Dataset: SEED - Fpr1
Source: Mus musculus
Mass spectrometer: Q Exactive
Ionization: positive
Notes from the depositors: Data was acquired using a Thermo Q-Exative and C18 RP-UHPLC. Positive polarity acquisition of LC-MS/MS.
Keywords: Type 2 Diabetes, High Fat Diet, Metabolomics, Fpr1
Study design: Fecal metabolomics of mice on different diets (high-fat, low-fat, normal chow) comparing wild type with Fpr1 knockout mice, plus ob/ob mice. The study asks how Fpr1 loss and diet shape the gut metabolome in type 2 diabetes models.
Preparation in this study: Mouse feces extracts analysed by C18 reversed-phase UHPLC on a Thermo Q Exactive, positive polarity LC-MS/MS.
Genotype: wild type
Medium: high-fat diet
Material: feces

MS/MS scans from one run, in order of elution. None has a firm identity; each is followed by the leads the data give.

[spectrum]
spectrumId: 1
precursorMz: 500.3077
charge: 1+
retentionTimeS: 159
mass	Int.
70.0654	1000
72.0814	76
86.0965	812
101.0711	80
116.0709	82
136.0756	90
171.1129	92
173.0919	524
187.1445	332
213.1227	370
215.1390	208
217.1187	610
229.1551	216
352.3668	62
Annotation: Best ion formula, uncertain: C23H42N5O7+. Another ion of the same compound would help confirm this. Estimated probability 0.71.
Peaks:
- 229.1551 C11H21N2O3+
- 217.1187 C9H17N2O4+
- 215.1390 C10H19N2O3+
- 213.1227 C10H17N2O3+
- 187.1445 C9H19N2O2+
- 173.0919 C7H13N2O3+
- 171.1129 C8H15N2O2+
- 136.0756 C8H10NO+
- 116.0709 C5H10NO2+
- 101.0711 C4H9N2O+
- 86.0965 C5H12N+
- 72.0814 C4H10N+
- 70.0654 C4H8N+

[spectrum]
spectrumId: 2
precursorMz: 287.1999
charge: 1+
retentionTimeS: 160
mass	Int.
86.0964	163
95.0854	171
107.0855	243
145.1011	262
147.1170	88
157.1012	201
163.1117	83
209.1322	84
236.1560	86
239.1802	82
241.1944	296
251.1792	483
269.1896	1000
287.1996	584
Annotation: Neutral losses: H2O to 269.1896, 2 H2O to 251.1792, CH2O2 to 241.1944. Low-mass fragments fit 163.1117 C11H15O+, 157.1012 C12H13+, 147.1170 C11H15+, 145.1011 C11H13+, 107.0855 C8H11+, 95.0854 C7H11+, 86.0964 C5H12N+. Commonly read as 86.0964 (leucine or isoleucine immonium), though other structures fit.

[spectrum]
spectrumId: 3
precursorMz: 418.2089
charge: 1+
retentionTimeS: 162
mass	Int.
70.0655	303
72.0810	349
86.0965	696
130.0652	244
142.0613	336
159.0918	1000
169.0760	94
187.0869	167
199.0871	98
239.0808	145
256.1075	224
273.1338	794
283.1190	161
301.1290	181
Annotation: [M+H]+ of C20H27N5O5; probably CC(C)C(NC(=O)C(Cc1c[nH]c2ccccc12)NC(=O)C(N)CC(N)=O)C(=O)O or a near isomer. Estimated probability 0.70.
Peaks:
- 301.1290 C15H17N4O3+
- 283.1190 C15H15N4O2+
- 273.1338 C14H17N4O2+
- 256.1075 C14H14N3O2+
- 239.0808 C14H11N2O2+
- 199.0871 C12H11N2O+
- 187.0869 C11H11N2O+
- 169.0760 C11H9N2+
- 159.0918 C10H11N2+
- 142.0613 C5H8N3O2+
- 130.0652 C9H8N+
- 86.0965 C5H12N+
- 72.0810 C4H10N+
- 70.0655 C4H8N+
Possible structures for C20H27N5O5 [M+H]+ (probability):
- CC(C)C(NC(=O)C(Cc1c[nH]c2ccccc12)NC(=O)C(N)CC(N)=O)C(=O)O 0.70
- not listed 0.30

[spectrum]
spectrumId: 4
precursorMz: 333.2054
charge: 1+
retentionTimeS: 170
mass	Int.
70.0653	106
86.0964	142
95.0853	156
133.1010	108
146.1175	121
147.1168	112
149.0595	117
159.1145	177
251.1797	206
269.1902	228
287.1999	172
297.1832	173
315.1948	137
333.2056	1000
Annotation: Neutral losses: H2O to 315.1948, CH2O2 to 287.1999, CH2O2 + H2O to 269.1902. Low-mass fragments fit 147.1168 C11H15+, 146.1175 C7H16NO2+, 133.1010 C10H13+, 95.0853 C7H11+, 86.0964 C5H12N+, 70.0653 C4H8N+. Commonly read as 86.0964 (leucine or isoleucine immonium), 70.0653 (proline immonium), though other structures fit.

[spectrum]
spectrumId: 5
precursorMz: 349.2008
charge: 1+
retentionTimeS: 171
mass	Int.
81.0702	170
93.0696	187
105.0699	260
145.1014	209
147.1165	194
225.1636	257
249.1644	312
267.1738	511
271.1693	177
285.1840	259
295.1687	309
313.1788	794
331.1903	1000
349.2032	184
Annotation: Neutral losses: H2O to 331.1903, 2 H2O to 313.1788, 3 H2O to 295.1687, CH2O2 + H2O to 285.1840. Low-mass fragments fit 147.1165 C11H15+, 145.1014 C11H13+, 105.0699 C8H9+, 93.0696 C7H9+, 81.0702 C6H9+.

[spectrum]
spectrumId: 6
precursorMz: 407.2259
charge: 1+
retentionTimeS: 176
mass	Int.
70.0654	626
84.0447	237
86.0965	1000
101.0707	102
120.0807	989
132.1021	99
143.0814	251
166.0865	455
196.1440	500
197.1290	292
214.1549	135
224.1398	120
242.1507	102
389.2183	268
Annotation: Candidate ion formulas, none certain: C15H31N6O7+, score 0.14; C18H32N4NaO5+, score 0.09. Low-mass fragments fit 166.0865 C9H12NO2+, 143.0814 C6H11N2O2+, 132.1021 C6H14NO2+, 120.0807 C8H10N+, 101.0707 C4H9N2O+, 86.0965 C5H12N+, 84.0447 C4H6NO+, 70.0654 C4H8N+. Commonly read as 120.0807 (phenylalanine immonium), 86.0965 (leucine or isoleucine immonium), 84.0447 (glutamate or glutamine fragment), though other structures fit.

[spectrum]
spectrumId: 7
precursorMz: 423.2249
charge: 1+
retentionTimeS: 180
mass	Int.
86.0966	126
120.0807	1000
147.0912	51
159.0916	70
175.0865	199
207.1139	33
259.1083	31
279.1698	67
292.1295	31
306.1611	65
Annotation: Candidate ion formulas, none certain: C23H32N2NaO4+, score 0.09. Low-mass fragments fit 159.0916 C10H11N2+, 147.0912 C9H11N2+, 120.0807 C8H10N+, 86.0966 C5H12N+. Commonly read as 120.0807 (phenylalanine immonium), though other structures fit.

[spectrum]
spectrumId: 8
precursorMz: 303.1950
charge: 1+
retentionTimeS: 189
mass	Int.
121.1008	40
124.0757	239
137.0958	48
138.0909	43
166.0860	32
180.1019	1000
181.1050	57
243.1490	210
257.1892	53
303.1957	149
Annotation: Best ion formula, uncertain: C19H27O3+. May be an in-source fragment. Much of the strong signal is not assigned to this ion.

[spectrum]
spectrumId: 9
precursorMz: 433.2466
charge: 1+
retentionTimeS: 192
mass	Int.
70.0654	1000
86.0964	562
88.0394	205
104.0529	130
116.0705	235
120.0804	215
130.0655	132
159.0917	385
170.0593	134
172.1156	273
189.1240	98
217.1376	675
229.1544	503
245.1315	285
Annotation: Low-mass fragments fit 159.0917 C10H11N2+, 130.0655 C9H8N+, 120.0804 C8H10N+, 116.0705 C5H10NO2+, 88.0394 C3H6NO2+, 86.0964 C5H12N+, 70.0654 C4H8N+. Commonly read as 159.0917 (tryptophan immonium), 120.0804 (phenylalanine immonium), 86.0964 (leucine or isoleucine immonium), though other structures fit.

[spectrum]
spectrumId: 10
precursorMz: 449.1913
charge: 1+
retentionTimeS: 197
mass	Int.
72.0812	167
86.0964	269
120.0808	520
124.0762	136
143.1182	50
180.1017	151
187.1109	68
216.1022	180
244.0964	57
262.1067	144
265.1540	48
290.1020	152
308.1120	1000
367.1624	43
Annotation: Candidate ion formulas, none certain: C16H30N6O7P+, score 0.10. Low-mass fragments fit 143.1182 C7H15N2O+, 124.0762 C7H10NO+, 120.0808 C8H10N+, 86.0964 C5H12N+, 72.0812 C4H10N+. Commonly read as 120.0808 (phenylalanine immonium), 86.0964 (leucine or isoleucine immonium), though other structures fit.

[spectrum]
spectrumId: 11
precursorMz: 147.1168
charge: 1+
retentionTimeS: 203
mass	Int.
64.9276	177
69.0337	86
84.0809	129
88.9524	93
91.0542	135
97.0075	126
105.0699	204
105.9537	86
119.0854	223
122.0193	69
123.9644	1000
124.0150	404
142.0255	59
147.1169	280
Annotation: Neutral losses: C2H4 to 119.0854, C3H6 to 105.0699, C4H8 to 91.0542. Low-mass fragments fit 119.0854 C9H11+, 105.0699 C8H9+, 91.0542 C7H7+.

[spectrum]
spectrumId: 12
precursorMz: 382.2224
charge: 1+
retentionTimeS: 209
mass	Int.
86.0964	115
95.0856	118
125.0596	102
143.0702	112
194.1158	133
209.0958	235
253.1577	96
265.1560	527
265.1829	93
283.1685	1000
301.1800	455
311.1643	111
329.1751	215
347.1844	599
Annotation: Ion C20H32NO6+, likely [M+NH4]+ of C20H28O6; structure open. Likely class: Prenol lipids. Estimated probability 0.90.
Peaks:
- 347.1844 C20H27O5+
- 329.1751 C20H25O4+
- 311.1643 C20H23O3+
- 301.1800 C19H25O3+
- 283.1685 C19H23O2+
- 253.1577 C18H21O+
- 209.0958 C15H13O+
- 143.0702 C7H11O3+
- 125.0596 C7H9O2+
- 95.0856 C7H11+

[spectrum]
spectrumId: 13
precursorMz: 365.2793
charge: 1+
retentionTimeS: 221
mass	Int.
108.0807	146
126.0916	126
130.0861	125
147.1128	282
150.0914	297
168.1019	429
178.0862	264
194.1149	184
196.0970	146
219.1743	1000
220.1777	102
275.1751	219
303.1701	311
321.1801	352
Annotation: Ion C21H37N2O3+, likely [M+H]+ of C21H36N2O3; structure open. Likely class: Carboxylic acids and derivatives. This scan alone may not settle the call. Estimated probability 0.90.
Peaks:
- 219.1743 C15H23O+
- 196.0970 C10H14NO3+
- 178.0862 C10H12NO2+
- 168.1019 C9H14NO2+
- 150.0914 C9H12NO+
- 147.1128 C6H15N2O2+
- 130.0861 C6H12NO2+
- 126.0916 C7H12NO+
- 108.0807 C7H10N+
Possible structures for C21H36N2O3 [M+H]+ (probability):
- CC(C)(C)c1cc(CNCCCCC(N)C(=O)O)cc(C(C)(C)C)c1O (in silico) 0.16
- not listed 0.84

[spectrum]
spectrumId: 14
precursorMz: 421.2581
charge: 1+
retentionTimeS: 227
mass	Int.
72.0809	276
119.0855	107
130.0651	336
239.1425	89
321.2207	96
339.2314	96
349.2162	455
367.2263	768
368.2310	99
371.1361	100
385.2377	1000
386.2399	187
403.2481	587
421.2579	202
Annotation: Ion C24H37O6+, likely [M+H]+ of C24H36O6; structure open. Likely class: Steroids and steroid derivatives. Estimated probability 0.89.
Peaks:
- 421.2579 C24H37O6+ (precursor)
- 403.2481 C24H35O5+
- 385.2377 C24H33O4+
- 367.2263 C24H31O3+
- 349.2162 C24H29O2+
- 339.2314 C23H31O2+
- 321.2207 C23H29O+
- 119.0855 C9H11+

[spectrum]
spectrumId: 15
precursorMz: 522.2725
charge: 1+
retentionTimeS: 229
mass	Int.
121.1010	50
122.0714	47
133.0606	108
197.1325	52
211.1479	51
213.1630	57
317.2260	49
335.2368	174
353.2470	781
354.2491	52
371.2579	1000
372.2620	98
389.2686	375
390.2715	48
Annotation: Ion formula C24H44NO9S+; adduct and structure open.

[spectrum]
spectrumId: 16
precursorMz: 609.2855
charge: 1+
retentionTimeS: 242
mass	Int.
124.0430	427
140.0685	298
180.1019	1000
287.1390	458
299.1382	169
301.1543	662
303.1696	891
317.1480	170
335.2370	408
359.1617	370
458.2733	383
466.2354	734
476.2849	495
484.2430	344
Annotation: No annotation.

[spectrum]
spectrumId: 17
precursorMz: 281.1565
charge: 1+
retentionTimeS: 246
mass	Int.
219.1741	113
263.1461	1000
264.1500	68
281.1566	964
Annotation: Candidate ion formulas, none certain: C16H25O2S+, score 0.89. The first would be C16H24O2S as [M+H]+. If C16H25O2S+: fragment formulas: 263.1461 C16H23OS+, 219.1741 C15H23O+. Neutral losses: H2O to 263.1461.

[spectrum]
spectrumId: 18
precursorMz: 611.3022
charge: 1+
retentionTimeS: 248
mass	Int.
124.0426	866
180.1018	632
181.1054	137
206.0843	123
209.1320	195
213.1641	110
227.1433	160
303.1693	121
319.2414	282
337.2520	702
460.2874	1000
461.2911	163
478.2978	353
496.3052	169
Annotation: Best ion formula, uncertain: C27H43N6O10+. This spectrum alone may not be enough to confirm it. Estimated probability 0.70.
Peaks:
- 460.2874 C21H40N4O7+•
- 303.1693 C17H23N2O3+
- 227.1433 C16H19O+
- 213.1641 C16H21+
- 209.1320 C16H17+
- 206.0843 C14H10N2+•
- 180.1018 C10H14NO2+

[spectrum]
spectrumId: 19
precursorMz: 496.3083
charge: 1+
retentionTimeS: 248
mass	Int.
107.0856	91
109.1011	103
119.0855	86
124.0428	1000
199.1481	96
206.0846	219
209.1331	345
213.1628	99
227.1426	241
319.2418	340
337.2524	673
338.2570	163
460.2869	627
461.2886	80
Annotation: Best ion formula, uncertain: C27H46NO5S+. Estimated probability 0.58.
Peaks:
- 460.2869 C27H42NO3S+
- 337.2524 C24H33O+
- 319.2418 C24H31+
- 227.1426 C16H19O+
- 213.1628 C16H21+
- 209.1331 C16H17+
- 206.0846 C8H16NO3S+
- 199.1481 C15H19+
- 124.0428 C3H10NO2S+
- 119.0855 C9H11+
- 109.1011 C8H13+
- 107.0856 C8H11+

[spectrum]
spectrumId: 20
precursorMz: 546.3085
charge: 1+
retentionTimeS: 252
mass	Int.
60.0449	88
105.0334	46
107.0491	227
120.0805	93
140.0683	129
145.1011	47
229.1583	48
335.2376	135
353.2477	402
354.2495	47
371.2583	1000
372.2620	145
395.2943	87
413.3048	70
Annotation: Low-mass fragments fit 120.0805 C8H10N+, 107.0491 C7H7O+, 60.0449 C2H6NO+.

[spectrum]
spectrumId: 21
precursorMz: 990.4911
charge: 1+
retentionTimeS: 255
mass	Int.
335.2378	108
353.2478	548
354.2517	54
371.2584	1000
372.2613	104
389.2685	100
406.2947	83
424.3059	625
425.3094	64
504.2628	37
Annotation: Ion C48H80NO16S2+, likely [2M+NH4]+ of C24H38O8S; structure open. Likely class: Steroids and steroid derivatives. Another ion of the same compound would help confirm this. Estimated probability 0.85.
Peaks:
- 406.2947 C24H40NO4+
- 389.2685 C24H37O4+
- 371.2584 C24H35O3+
- 353.2478 C24H33O2+
- 335.2378 C24H31O+

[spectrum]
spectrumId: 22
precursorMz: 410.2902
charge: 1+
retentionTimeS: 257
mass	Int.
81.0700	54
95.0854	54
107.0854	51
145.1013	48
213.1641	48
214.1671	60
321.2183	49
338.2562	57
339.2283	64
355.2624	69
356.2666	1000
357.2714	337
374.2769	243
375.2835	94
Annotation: Ion formula C23H40NO5+; adduct and structure open. This scan alone may not settle the call. Much of the strong signal is not assigned to this ion.

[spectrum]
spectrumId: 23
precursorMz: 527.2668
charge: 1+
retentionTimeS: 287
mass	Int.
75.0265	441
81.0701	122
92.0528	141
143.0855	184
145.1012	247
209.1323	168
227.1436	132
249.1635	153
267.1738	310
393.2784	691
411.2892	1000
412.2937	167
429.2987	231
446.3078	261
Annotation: Ion C27H43O8S+, likely [M+H]+ of C27H42O8S; structure open. Likely class: Steroids and steroid derivatives. Estimated probability 0.74.
Peaks:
- 429.2987 C27H41O4+
- 267.1738 C19H23O+
- 249.1635 C19H21+
- 227.1436 C16H19O+
- 209.1323 C16H17+
- 145.1012 C11H13+
- 143.0855 C11H11+
- 81.0701 C6H9+
- 75.0265 C3H7S+

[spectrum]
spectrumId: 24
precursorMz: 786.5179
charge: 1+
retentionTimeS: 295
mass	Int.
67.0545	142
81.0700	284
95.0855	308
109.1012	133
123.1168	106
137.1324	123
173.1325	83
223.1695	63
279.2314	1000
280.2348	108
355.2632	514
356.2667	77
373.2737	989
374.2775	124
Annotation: Low-mass fragments fit 173.1325 C13H17+, 137.1324 C10H17+, 123.1168 C9H15+, 109.1012 C8H13+, 95.0855 C7H11+, 81.0700 C6H9+, 67.0545 C5H7+.

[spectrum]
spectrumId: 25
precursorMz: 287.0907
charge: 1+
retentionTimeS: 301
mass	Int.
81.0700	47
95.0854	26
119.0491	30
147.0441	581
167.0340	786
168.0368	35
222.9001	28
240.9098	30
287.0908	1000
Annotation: [M+H]+ of C16H14O5, probably Sakuranetin, COc1cc(O)c2c(c1)OC(c1ccc(O)cc1)CC2=O. Likely class: Flavonoids. Estimated probability 0.72.
Peaks:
- 287.0908 C16H15O5+ (precursor)
- 167.0340 C8H7O4+
- 147.0441 C9H7O2+
- 81.0700 C6H9+
Possible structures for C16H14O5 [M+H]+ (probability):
- Sakuranetin, COc1cc(O)c2c(c1)OC(c1ccc(O)cc1)CC2=O 0.72
- not listed 0.28

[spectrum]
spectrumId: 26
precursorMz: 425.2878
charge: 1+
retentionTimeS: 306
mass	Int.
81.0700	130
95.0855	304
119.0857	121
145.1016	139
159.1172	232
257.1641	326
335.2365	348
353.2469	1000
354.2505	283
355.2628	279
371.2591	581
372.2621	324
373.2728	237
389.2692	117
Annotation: Best ion formula, uncertain: C24H41O6+. Likely class: Steroids and steroid derivatives. Estimated probability 0.80.
Peaks:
- 389.2692 C24H37O4+
- 371.2591 C24H35O3+
- 353.2469 C24H33O2+
- 335.2365 C24H31O+
- 159.1172 C12H15+
- 145.1016 C11H13+
- 119.0857 C9H11+
- 95.0855 C7H11+
- 81.0700 C6H9+

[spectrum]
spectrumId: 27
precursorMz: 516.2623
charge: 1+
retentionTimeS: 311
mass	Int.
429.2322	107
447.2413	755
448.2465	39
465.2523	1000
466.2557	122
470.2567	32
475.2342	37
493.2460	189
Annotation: Candidate ion formulas, none certain: C25H42NO8S+, score 0.80. The first would be C25H41NO8S as [M+H]+.

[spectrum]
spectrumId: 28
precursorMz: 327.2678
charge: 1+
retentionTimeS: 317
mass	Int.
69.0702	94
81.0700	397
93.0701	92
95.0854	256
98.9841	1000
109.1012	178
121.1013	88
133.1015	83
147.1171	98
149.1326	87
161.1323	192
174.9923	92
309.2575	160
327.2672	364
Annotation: Ion formula C23H35O+; adduct and structure open. Estimated probability 0.91.
Peaks:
- 327.2672 C23H35O+ (precursor)
- 309.2575 C23H33+
- 161.1323 C12H17+
- 149.1326 C11H17+
- 147.1171 C11H15+
- 133.1015 C10H13+
- 121.1013 C9H13+
- 109.1012 C8H13+
- 95.0854 C7H11+
- 93.0701 C7H9+
- 81.0700 C6H9+
- 69.0702 C5H9+
Possible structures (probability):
- C=C1C=CCC23CCC4C(CCC5CC(O)CCC54C)C2CCC13 as [M+H]+ 0.23
- C#CC(C)C1CCC2C3CC=C4CC(O)CCC4(C)C3CCC12C as [M+H]+ 0.10
- C=C=CC(O)C1CCC2C3CCC4CC(O)CCC4(C)C3CCC12C as [M+H-H2O]+ 0.05
- not listed 0.62

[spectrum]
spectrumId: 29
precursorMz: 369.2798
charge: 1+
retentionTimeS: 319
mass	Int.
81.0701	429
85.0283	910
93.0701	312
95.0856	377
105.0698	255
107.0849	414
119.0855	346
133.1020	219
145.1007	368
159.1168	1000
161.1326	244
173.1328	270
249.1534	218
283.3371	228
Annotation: Best ion formula, uncertain: C25H37O2+. Estimated probability 0.71.
Peaks:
- 173.1328 C13H17+
- 161.1326 C12H17+
- 159.1168 C12H15+
- 145.1007 C11H13+
- 133.1020 C10H13+
- 119.0855 C9H11+
- 107.0849 C8H11+
- 105.0698 C8H9+
- 95.0856 C7H11+
- 93.0701 C7H9+
- 85.0283 C4H5O2+
- 81.0701 C6H9+
Possible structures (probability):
- CC(=O)C12CC=CCC1CC1C3CC=C4CC(O)CCC4(C)C3CCC12C as [M+H]+ 0.06
- CC#CCC(C)C1=CCC2C3C(O)C=C4CC(O)CCC4(C)C3CCC12C as [M+H]+ 0.04
- CCCCCC(=O)OC1CCC2(C)C(=CCC3C4CCC(=O)C4(C)CCC32)C1 as [M+H-H2O]+ 0.03
- not listed 0.87
